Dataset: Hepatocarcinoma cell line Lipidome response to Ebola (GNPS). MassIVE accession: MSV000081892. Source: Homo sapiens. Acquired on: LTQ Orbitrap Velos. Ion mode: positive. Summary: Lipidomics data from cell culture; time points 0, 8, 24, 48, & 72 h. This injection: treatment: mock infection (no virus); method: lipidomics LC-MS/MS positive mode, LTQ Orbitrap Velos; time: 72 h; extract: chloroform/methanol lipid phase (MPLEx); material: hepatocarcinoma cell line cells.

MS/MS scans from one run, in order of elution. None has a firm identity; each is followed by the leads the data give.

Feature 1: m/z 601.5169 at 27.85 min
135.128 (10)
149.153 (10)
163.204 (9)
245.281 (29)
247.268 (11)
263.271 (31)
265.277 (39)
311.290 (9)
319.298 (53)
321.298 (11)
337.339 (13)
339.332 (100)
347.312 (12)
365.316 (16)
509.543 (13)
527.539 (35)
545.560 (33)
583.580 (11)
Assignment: Tentative composition C39H69O4+. A better scan would help confirm this.

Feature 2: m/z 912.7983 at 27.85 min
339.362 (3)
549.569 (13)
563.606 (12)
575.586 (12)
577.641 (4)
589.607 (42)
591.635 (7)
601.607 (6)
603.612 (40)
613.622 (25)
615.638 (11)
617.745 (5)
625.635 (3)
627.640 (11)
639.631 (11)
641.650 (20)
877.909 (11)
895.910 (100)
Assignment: Tentative composition C58H106NO6+.

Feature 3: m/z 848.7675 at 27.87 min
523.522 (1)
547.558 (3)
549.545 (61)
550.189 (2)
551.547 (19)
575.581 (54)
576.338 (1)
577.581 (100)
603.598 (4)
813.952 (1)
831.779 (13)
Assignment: The ion is C53H102NO6+. A better scan would help confirm this.
